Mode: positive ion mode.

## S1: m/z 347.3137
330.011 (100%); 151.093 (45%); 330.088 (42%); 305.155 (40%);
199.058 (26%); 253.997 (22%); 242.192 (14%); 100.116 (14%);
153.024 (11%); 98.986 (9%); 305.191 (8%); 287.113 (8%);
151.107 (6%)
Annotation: Composition C20H43O4+; not identified further. A better scan would help confirm this. Observed at 2.7 min.

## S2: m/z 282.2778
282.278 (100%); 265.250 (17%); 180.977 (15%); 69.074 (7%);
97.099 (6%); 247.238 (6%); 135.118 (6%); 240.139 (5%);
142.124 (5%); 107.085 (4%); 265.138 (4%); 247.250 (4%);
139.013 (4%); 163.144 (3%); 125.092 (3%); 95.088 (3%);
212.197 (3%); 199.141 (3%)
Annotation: Composition C18H36NO+; not identified further. Observed at 2.6 min.

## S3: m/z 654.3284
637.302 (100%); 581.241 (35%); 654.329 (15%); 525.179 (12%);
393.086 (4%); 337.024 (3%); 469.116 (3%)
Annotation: [M+NH4]+ of C33H50O8P2; best candidate, uncertain: CC(C)(C)c1ccc(OP2(=O)OCC3(CO2)COP(=O)(Oc2ccc(C(C)(C)C)cc2C(C)(C)C)OC3)c(C(C)(C)C)c1. Estimated probability 0.63. Observed at 2.5 min.
Peak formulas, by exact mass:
654.329 C33H54NO8P2+ precursor
637.302 C33H51O8P2+ (NH3 lost)
581.241 C29H43O8P2+ (C4H11N lost)
525.179 C25H35O8P2+
393.086 C15H23O8P2+
Candidates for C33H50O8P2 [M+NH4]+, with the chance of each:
CC(C)(C)c1ccc(OP2(=O)OCC3(CO2)COP(=O)(Oc2ccc(C(C)(C)C)cc2C(C)(C)C)OC3)c(C(C)(C)C)c1: 63%
other: 37%

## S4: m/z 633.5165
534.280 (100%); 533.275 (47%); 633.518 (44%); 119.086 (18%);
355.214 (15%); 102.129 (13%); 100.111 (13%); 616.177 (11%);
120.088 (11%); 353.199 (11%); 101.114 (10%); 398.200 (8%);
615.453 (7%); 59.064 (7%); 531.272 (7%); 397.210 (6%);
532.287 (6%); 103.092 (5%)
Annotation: Low-mass fragments fit 119.086 C9H11+, 100.111 C6H14N+. Observed at 2.6 min.

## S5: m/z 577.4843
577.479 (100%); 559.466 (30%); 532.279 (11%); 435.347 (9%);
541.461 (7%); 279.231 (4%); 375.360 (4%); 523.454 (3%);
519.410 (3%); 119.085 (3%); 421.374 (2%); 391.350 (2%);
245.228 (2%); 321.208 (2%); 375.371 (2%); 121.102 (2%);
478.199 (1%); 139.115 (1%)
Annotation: Tentative composition C36H65O5+. A better scan would help confirm this. Observed at 2.4 min.

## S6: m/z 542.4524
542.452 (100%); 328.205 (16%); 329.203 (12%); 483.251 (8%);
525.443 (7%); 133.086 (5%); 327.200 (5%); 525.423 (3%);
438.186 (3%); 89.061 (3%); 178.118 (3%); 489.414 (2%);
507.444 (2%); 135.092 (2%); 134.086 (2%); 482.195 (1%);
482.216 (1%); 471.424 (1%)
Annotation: Tentative composition C28H62NO8+. What was isolated is the M+2 isotope of that ion. Observed at 2.4 min.

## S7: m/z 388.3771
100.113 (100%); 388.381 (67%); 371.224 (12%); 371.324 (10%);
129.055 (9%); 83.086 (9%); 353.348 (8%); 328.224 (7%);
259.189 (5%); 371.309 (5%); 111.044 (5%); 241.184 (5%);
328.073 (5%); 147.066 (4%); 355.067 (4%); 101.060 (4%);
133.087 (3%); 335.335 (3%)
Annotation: Tentative composition C23H50NO3+. Estimated probability 0.64. Observed at 2.3 min.
Peak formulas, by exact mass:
388.381 C23H50NO3+ precursor
101.060 C5H9O2+
100.113 C6H14N+
83.086 C6H11+

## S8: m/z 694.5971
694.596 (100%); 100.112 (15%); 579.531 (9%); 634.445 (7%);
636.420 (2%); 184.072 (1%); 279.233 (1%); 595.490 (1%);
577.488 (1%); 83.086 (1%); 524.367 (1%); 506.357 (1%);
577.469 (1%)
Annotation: Low-mass fragments fit 100.112 C6H14N+, 83.086 C6H11+. Observed at 2.3 min.

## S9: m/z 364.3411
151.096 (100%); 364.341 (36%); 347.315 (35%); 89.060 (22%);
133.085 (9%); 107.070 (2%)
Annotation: [M+NH4]+ of C20H42O4; a weak lead is 2-[2-(2-tetradecoxyethoxy)ethoxy]ethanol, CCCCCCCCCCCCCCOCCOCCOCCO or something close to it. Class: Organooxygen compounds. Estimated probability 0.59. Observed at 2.7 min.
Peak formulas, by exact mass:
364.341 C20H46NO4+ precursor
347.315 C20H43O4+ (NH3 lost)
151.096 C6H15O4+
Candidates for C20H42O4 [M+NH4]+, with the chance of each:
2-[2-(2-tetradecoxyethoxy)ethoxy]ethanol, CCCCCCCCCCCCCCOCCOCCOCCO: 59%
other: 41%

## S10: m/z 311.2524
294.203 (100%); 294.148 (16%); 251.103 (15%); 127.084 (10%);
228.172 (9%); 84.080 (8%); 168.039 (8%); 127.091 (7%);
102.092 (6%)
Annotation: Low-mass fragments fit 102.092 C5H12NO+, 84.080 C5H10N+. Observed at 2.3 min.

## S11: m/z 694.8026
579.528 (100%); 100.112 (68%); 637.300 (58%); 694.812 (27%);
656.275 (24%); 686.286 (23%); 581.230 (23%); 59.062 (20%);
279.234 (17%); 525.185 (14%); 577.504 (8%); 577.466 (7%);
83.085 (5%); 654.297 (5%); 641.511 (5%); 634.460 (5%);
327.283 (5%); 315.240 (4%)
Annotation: Low-mass fragments fit 100.112 C6H14N+, 83.085 C6H11+. Observed at 2.6 min.

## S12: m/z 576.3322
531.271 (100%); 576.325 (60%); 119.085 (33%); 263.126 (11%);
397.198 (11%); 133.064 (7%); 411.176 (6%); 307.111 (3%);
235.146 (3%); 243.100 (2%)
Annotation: Low-mass fragments fit 119.085 C9H11+. Candidate ion formulas, none certain: C28H51NO9P+ (100% of fragment height). Observed at 2.6 min.

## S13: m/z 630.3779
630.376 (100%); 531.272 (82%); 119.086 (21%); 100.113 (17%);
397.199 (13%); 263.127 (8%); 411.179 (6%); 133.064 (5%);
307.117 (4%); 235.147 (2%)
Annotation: Low-mass fragments fit 119.086 C9H11+, 100.113 C6H14N+. Candidate ion formulas, none certain: C39H52NO6+ (97% of fragment height). Observed at 2.6 min.

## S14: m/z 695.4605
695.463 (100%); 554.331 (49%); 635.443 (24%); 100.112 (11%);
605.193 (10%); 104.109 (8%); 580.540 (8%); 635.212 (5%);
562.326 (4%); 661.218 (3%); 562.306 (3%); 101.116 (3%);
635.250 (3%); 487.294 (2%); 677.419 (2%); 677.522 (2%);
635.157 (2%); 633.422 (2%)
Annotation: Losses from the precursor: C2H4O2 to 635.443. Low-mass fragments fit 100.112 C6H14N+. Observed at 2.4 min.

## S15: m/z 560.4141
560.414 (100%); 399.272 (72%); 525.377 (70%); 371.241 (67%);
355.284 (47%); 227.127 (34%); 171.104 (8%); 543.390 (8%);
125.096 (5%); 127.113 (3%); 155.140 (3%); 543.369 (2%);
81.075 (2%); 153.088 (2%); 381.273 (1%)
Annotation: Tentative composition C30H58NO8+. Observed at 2.7 min.
Peak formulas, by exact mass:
560.414 C30H58NO8+ precursor
543.390 C30H55O8+ (NH3 lost)
525.377 C30H53O7+ (H2O + NH3 lost)
399.272 C22H39O6+
371.241 C20H35O6+
355.284 C21H39O4+
227.127 C12H19O4+
171.104 C12H13N+•
125.096 C8H13O+

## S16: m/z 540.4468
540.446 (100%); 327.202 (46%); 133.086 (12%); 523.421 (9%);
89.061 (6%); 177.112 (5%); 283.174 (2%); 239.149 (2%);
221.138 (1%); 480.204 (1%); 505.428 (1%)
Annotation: Ion C28H62NO8+, likely [M+NH4]+ of C28H58O8; structure open. Estimated probability 0.87. Observed at 2.4 min.
Peak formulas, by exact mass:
540.446 C28H62NO8+ precursor
523.421 C28H59O8+ (NH3 lost)
327.202 C14H31O8+
283.174 C12H27O7+
Candidates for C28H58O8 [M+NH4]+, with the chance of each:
CCCCCCCCCCCCCCOCCOCCOCCOCCOCCOCCOCCO: 26%
CCCCCCCCCCCCC(C)OCCOCCOCCOCCOCCOCCOCCO (in silico): 6%
other: 68%

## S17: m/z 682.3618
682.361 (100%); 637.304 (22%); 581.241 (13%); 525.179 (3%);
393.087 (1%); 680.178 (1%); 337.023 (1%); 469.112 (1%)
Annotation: Losses from the precursor: C2H7N to 637.304. Candidate ion formulas, none certain: C31H56NO15+ (89% of fragment height). Observed at 2.6 min.

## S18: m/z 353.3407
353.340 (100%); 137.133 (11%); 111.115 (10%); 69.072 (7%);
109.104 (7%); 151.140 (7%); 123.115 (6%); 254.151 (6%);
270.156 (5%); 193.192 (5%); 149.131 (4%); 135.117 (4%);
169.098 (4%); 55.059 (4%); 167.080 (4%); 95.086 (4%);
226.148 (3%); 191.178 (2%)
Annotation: Tentative composition C23H45O2+. Observed at 2.7 min.

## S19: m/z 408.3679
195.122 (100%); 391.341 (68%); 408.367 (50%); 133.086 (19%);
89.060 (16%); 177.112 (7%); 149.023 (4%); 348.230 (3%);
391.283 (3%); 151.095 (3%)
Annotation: [M+NH4]+ of C22H46O5; a weak lead is 2-[2-[2-(2-tetradecoxyethoxy)ethoxy]ethoxy]ethanol, CCCCCCCCCCCCCCOCCOCCOCCOCCO or something close to it. Class: Organooxygen compounds. Estimated probability 0.51. Observed at 2.6 min.
Peak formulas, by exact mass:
408.367 C22H50NO5+ precursor
391.341 C22H47O5+ (NH3 lost)
195.122 C8H19O5+
Candidates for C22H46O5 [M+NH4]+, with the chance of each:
2-[2-[2-(2-tetradecoxyethoxy)ethoxy]ethoxy]ethanol, CCCCCCCCCCCCCCOCCOCCOCCOCCO: 51%
other: 49%

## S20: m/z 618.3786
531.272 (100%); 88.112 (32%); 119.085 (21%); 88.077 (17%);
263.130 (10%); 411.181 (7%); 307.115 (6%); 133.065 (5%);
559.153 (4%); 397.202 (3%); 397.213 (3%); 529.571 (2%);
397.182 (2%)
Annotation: Low-mass fragments fit 119.085 C9H11+, 88.112 C5H14N+, 88.077 C4H10NO+. Observed at 2.6 min.

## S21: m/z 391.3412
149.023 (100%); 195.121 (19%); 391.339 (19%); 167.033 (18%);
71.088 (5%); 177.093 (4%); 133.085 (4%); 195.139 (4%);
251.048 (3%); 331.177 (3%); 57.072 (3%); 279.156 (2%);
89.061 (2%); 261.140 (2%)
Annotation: Composition C22H47O5+; not identified further. A better scan would help confirm this. Observed at 2.6 min.

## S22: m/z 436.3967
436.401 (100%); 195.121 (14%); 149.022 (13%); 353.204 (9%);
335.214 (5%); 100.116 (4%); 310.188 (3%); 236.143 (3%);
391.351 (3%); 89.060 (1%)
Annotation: Tentative composition C24H54NO5+. A better scan would help confirm this. Observed at 2.6 min.

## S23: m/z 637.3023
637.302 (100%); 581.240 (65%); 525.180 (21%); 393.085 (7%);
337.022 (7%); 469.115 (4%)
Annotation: Tentative composition C33H51O8P2+. Another ion of the same compound would help confirm this. Estimated probability 0.69. Observed at 2.5 min.
Peak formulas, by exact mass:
637.302 C33H51O8P2+ precursor
581.240 C29H43O8P2+ (C4H8 lost)
525.180 C25H35O8P2+
469.115 C21H27O8P2+
393.085 C15H23O8P2+

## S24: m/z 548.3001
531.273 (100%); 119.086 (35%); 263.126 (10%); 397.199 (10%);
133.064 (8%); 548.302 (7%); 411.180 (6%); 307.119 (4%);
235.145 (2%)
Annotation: Ion C33H42NO6+, likely [M+NH4]+ of C33H38O6; structure open. Estimated probability 0.90. Observed at 2.6 min.
Peak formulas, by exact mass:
548.302 C33H42NO6+ precursor
531.273 C33H39O6+ (NH3 lost)
411.180 C24H27O6+
397.199 C24H29O5+
133.064 C9H9O+
119.086 C9H11+

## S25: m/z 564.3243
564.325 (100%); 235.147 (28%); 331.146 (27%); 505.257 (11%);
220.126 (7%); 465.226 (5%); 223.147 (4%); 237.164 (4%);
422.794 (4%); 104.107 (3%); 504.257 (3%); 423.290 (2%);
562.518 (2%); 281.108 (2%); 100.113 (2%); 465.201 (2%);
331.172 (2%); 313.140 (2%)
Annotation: Low-mass fragments fit 104.107 C5H14NO+, 100.113 C6H14N+. Observed at 2.4 min.

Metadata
Sample origin: Homo sapiens
Method: reversed-phase LC-MS, positive mode, QTOF
Clinical group: scleroderma, low risk of PAH
Material: plasma
Treatment: peak exercise
Dataset: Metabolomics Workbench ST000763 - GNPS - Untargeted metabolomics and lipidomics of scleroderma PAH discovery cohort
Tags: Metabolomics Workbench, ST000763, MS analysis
